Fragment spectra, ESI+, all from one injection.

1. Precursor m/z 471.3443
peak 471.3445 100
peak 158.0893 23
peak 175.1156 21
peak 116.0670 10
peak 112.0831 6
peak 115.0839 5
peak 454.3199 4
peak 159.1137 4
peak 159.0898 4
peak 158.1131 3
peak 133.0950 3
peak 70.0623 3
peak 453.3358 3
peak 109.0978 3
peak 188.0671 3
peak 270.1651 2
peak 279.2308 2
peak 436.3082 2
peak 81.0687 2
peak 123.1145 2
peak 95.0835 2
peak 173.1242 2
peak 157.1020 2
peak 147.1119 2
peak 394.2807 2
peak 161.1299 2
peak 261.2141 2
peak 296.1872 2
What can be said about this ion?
By mass alone: 147.1119 C6H15N2O2+. Formula: undetermined. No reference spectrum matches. Observed at 283 s.

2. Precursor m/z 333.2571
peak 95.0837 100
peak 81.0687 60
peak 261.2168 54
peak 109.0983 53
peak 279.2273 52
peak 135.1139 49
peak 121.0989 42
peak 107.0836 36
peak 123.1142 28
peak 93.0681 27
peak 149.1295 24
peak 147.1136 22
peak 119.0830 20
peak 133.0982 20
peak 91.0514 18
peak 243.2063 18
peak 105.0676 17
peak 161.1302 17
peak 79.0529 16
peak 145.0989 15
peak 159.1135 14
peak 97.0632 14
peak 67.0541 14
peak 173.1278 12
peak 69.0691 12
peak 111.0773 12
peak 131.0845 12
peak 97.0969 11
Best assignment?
By mass alone: 69.0691 C5H9+, 67.0541 C5H7+. Formula: undetermined. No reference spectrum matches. Observed at 296 s.

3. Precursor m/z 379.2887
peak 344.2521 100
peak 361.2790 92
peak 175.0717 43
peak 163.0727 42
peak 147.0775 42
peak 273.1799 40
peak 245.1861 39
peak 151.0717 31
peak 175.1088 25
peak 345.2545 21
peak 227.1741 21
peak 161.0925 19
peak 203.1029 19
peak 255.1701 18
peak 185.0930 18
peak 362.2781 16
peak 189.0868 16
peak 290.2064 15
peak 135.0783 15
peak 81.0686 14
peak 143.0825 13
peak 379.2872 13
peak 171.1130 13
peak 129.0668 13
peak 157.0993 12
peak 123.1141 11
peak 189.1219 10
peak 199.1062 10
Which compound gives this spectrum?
Losses from the precursor: H2O to 361.2790, H2O + NH3 to 344.2521. Formula: undetermined. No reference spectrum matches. Observed at 306 s.

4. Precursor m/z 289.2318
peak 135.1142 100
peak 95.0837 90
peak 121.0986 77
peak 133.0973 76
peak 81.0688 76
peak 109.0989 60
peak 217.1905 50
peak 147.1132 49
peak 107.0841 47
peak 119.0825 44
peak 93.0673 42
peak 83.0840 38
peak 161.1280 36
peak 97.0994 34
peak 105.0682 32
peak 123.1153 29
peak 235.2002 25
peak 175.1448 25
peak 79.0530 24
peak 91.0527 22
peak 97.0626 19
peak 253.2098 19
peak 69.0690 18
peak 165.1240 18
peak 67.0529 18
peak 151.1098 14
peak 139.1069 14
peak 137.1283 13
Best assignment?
Losses from the precursor: 2 H2O to 253.2098, 3 H2O to 235.2002. By mass alone: 83.0840 C6H11+, 69.0690 C5H9+. Formula: undetermined. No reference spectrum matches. Observed at 306 s.

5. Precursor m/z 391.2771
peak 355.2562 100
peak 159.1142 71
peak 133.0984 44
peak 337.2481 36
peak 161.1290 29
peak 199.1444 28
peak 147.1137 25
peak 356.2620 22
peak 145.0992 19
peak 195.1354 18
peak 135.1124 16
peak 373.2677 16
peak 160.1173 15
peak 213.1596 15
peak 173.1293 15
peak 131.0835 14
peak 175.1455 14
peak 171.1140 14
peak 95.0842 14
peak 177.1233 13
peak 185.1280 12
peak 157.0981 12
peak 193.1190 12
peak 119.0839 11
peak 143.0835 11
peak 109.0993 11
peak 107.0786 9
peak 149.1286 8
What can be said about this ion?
Losses from the precursor: H2O to 373.2677, 2 H2O to 355.2562. Formula: undetermined. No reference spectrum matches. Observed at 314 s.

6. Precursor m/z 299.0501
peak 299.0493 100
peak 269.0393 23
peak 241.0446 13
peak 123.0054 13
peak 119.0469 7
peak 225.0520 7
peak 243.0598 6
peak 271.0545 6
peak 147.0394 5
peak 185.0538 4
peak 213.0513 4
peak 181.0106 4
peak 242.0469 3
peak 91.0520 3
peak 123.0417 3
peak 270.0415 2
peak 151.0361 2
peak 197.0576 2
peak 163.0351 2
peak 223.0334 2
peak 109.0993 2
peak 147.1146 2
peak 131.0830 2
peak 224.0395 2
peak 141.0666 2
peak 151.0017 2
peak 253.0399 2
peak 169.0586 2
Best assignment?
Losses from the precursor: CO to 271.0545, CH2O to 269.0393. Formula: undetermined. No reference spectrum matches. Observed at 320 s.

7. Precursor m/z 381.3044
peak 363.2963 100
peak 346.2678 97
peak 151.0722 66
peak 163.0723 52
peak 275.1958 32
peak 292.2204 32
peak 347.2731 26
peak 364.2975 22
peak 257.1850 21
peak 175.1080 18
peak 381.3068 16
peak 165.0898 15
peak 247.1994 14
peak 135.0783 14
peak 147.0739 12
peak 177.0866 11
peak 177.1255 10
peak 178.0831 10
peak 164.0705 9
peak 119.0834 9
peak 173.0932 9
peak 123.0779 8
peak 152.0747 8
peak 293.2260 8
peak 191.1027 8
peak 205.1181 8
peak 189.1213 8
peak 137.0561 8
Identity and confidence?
Losses from the precursor: H2O + NH3 to 346.2678. Formula: undetermined. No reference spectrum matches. Observed at 322 s.

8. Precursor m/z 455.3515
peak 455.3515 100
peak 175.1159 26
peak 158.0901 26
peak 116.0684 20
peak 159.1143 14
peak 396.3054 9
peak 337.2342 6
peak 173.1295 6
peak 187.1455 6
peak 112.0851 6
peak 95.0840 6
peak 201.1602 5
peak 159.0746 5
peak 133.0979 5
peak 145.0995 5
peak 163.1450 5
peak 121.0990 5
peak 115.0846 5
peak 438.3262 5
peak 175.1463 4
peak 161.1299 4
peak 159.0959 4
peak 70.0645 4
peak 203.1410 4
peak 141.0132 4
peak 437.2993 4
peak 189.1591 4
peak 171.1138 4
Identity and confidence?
Losses from the precursor: NH3 to 438.3262. By mass alone: 70.0645 C4H8N+. Often a marker: 70.0645 (proline immonium); isomers are possible. Formula: undetermined. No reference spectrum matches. Observed at 325 s.

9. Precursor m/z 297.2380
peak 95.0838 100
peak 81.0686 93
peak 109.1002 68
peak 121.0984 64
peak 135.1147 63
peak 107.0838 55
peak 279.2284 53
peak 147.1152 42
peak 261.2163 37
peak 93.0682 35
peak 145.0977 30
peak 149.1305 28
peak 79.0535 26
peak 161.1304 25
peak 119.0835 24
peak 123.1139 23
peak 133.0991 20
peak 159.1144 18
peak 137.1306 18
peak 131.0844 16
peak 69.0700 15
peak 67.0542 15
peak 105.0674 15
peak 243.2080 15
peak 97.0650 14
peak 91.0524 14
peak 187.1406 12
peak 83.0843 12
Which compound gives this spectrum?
Losses from the precursor: H2O to 279.2284, 2 H2O to 261.2163. By mass alone: 83.0843 C6H11+, 69.0700 C5H9+, 67.0542 C5H7+. Formula: undetermined. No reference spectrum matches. Observed at 348 s.

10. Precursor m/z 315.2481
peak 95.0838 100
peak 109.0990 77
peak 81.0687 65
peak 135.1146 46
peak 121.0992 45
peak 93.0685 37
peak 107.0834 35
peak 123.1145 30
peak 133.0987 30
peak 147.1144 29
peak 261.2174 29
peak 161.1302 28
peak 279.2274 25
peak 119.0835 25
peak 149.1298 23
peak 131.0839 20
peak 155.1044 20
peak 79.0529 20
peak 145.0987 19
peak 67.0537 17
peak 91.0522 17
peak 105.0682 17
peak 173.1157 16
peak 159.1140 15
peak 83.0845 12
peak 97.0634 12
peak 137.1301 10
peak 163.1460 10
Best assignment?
Losses from the precursor: 2 H2O to 279.2274, 3 H2O to 261.2174. By mass alone: 83.0845 C6H11+, 67.0537 C5H7+. Formula: undetermined. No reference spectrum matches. Observed at 348 s.

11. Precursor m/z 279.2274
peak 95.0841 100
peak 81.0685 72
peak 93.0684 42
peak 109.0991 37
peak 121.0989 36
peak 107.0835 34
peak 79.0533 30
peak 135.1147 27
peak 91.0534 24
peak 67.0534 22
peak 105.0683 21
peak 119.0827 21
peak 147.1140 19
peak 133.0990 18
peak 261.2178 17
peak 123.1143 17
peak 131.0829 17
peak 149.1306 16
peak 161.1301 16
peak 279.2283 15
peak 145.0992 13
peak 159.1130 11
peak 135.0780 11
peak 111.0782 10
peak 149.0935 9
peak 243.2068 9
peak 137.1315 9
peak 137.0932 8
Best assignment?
Losses from the precursor: H2O to 261.2178. Tentative formulas, best first: C13H31N2O4+ (score 0.20, explains 46%). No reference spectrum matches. Observed at 351 s.

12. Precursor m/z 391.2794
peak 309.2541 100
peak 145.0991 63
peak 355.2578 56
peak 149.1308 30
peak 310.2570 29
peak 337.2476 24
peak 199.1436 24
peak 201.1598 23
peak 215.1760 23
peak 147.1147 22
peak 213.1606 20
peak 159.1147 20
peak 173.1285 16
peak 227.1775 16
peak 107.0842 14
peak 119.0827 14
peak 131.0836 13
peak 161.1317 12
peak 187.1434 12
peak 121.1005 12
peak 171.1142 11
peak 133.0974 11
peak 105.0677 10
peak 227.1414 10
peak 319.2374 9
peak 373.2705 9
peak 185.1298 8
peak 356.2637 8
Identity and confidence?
Losses from the precursor: 2 H2O to 355.2578, 3 H2O to 337.2476. By mass alone: 121.1005 C9H13+. Formula: undetermined. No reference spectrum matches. Observed at 358 s.

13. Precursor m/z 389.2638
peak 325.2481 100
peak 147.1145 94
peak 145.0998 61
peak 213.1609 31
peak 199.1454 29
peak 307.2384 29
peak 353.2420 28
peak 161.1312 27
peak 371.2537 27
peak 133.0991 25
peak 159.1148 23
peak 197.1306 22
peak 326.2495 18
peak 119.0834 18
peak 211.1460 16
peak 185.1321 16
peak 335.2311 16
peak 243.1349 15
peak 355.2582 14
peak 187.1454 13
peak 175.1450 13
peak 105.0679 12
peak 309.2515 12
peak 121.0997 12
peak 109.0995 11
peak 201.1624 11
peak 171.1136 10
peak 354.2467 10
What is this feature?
Losses from the precursor: H2O to 371.2537, 2 H2O to 353.2420, 3 H2O to 335.2311, CH2O2 + H2O to 325.2481. Formula: undetermined. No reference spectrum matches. Observed at 359 s.

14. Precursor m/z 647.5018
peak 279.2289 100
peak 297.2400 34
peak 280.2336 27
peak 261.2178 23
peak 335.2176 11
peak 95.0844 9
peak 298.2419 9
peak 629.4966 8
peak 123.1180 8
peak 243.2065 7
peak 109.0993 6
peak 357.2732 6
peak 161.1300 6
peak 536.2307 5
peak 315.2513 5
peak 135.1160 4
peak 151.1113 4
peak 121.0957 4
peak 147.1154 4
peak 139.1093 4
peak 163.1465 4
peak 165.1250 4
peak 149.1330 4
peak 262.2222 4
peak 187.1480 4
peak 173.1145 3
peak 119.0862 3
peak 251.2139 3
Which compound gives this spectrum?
Best ion formula, uncertain: C36H71O9+. Confidence 0.57. Observed at 375 s.
Peak formulas, by exact mass: 629.4966: C36H69O8+ loss of H2O; 315.2513: C18H35O4+; 297.2400: C18H33O3+; 279.2289: C18H31O2+; 151.1113: C10H15O+; 147.1154: C11H15+; 135.1160: C10H15+; 95.0844: C7H11+

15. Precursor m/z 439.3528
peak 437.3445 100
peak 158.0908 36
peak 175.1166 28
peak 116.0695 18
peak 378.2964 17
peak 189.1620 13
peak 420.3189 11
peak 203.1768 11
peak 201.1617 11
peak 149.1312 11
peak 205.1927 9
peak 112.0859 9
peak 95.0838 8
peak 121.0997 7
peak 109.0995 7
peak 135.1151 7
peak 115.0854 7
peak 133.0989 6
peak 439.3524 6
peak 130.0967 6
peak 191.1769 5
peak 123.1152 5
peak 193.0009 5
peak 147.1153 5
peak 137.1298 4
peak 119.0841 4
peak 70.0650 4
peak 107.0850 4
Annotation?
Best ion formula, uncertain: C30H47O2+. This scan alone may not settle the call. Observed at 379 s.

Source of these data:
Species: Mus musculus
MS platform: maXis
Study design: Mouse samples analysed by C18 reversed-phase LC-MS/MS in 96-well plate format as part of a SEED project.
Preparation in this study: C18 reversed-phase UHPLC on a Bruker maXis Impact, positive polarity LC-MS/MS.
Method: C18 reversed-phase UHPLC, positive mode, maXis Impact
Study: SEED - select analysis files
Keywords: SEED
